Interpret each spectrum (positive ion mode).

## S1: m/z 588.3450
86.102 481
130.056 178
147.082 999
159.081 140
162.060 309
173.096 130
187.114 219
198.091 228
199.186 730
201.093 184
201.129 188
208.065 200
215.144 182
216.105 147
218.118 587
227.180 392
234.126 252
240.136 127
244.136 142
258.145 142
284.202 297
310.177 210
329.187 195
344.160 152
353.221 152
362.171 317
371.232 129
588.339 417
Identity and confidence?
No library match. Formula: undetermined. tR 2.9 min.

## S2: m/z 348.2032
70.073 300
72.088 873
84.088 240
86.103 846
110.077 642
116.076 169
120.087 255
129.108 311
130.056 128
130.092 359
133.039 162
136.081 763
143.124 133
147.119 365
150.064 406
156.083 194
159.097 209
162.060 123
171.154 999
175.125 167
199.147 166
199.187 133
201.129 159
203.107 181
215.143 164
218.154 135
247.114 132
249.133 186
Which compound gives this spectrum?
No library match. Formula: undetermined. Small ions: 156.083 C11H10N+, 147.119 C11H15+. tR 2.9 min.

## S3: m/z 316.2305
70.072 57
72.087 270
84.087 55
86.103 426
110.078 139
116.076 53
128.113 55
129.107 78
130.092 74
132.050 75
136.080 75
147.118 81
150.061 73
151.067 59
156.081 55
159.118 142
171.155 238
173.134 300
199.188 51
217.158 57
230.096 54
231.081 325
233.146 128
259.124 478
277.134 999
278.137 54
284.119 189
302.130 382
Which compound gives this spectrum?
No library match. Formula: undetermined. Small ions: 173.134 C13H17+, 159.118 C12H15+, 147.118 C11H15+. tR 2.9 min.

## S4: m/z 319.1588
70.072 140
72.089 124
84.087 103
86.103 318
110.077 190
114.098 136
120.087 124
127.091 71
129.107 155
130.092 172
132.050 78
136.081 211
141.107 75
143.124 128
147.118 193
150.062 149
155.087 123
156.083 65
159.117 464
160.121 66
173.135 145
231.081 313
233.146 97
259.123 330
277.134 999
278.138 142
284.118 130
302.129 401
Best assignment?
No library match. Candidate ion formulas, none certain: C19H19N4O+ 0.10. Neutral losses: C6H8O6 to 143.124. Small ions: 155.087 C12H11+, 147.118 C11H15+. tR 3.0 min.

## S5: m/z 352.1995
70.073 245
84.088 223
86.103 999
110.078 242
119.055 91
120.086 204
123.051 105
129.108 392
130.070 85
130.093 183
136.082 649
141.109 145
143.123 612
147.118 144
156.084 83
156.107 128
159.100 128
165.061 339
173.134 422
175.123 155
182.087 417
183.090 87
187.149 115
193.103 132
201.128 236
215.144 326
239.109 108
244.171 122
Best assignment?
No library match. Formula: undetermined. Small ions: 173.134 C13H17+, 147.118 C11H15+. tR 3.0 min.

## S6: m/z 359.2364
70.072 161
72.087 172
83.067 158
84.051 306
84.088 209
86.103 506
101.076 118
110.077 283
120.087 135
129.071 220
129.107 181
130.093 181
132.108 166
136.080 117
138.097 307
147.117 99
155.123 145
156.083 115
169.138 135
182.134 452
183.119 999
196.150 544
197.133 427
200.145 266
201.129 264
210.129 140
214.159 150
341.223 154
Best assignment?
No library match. Formula: undetermined. Small ions: 129.071 C10H9+. tR 3.0 min.

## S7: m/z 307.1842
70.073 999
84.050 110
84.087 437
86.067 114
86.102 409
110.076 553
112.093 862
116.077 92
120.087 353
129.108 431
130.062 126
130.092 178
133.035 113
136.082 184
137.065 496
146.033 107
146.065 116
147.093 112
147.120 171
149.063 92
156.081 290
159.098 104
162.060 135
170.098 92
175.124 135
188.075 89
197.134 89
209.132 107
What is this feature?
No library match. Formula: undetermined. Small ions: 170.098 C12H12N+. tR 3.0 min.

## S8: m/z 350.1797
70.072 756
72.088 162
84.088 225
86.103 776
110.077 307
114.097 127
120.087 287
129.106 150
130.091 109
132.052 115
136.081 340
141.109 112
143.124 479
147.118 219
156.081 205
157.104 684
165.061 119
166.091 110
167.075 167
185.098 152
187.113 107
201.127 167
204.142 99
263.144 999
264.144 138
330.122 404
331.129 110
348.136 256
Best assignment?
Tentative composition C14H28N3O5S+. A better scan would help confirm this. tR 3.1 min.

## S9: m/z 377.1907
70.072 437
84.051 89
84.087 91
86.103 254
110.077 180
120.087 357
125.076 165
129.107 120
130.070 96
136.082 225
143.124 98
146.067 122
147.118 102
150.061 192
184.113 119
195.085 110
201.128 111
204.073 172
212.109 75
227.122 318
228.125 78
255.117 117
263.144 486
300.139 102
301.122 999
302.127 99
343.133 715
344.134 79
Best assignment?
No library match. Formula: undetermined. Small ions: 147.118 C11H15+. tR 3.1 min.

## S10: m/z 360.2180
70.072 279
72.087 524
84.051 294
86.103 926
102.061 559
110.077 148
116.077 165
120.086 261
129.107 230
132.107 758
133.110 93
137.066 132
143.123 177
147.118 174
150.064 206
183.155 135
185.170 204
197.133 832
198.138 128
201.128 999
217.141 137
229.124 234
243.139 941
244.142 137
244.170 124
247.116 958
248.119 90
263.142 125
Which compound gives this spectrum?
Likely formula C16H29N3O6 ([M+H]+, ion C16H30N3O6+). tR 3.2 min.

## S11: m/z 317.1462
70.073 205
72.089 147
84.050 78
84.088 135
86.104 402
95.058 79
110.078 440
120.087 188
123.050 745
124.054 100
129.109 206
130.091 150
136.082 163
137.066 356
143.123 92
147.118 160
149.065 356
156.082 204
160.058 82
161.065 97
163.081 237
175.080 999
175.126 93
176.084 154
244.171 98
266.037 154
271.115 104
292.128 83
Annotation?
Tentative composition C15H22N2NaO4+. This ion alone may not settle the call. Some main peaks are unassigned, so the spectrum may be mixed. tR 3.2 min.

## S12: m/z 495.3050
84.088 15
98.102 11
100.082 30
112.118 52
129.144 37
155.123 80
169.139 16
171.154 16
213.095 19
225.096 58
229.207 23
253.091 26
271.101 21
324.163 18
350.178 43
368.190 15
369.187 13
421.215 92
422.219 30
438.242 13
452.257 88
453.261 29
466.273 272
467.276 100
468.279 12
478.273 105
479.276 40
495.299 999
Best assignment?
Likely formula C28H38N4O4 ([M+H]+, ion C28H39N4O4+). Likely class: Macrolactams. tR 3.2 min.
Structure candidates for C28H38N4O4 [M+H]+, most likely first: O=C1CC2NCCCNCCCCN(CCCN1)C(=O)CCc1ccc(O)c(c1)Oc1ccc2cc1 (in silico), p=17%; other, p=83%

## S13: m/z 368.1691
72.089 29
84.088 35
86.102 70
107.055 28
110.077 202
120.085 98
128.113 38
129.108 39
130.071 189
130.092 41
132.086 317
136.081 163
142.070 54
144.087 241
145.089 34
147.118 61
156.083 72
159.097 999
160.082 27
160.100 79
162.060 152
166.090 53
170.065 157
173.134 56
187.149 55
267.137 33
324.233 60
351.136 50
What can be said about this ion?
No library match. Formula: undetermined. Small ions: 173.134 C13H17+, 156.083 C11H10N+, 147.118 C11H15+. tR 3.3 min.

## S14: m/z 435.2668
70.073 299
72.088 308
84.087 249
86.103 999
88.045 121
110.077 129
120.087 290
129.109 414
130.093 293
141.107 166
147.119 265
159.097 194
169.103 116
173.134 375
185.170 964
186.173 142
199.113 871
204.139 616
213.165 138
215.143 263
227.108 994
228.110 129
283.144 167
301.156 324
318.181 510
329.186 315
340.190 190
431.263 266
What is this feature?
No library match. Formula: undetermined. Small ions: 173.134 C13H17+, 169.103 C13H13+, 147.119 C11H15+. tR 3.3 min.

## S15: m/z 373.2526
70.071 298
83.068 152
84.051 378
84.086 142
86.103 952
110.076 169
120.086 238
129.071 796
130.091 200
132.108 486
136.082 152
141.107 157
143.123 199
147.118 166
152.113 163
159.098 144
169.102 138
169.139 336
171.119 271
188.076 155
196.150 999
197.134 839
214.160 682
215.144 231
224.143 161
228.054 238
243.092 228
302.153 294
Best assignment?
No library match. Formula: undetermined. Small ions: 147.118 C11H15+, 129.071 C10H9+. tR 3.3 min.

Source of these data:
Organism: Mus musculus
MS platform: impact
Study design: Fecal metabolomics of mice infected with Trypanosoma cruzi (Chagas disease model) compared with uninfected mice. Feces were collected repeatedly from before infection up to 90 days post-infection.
Run details: time: day 64 post-infection; infection phase: post; material: feces; latitude and longitude as deposited: 32.84 N, 117.26 W; health: healthy; treatment: uninfected control; extract: 50% methanol; method: LC-MS C18 positive ESI, maXis Impact
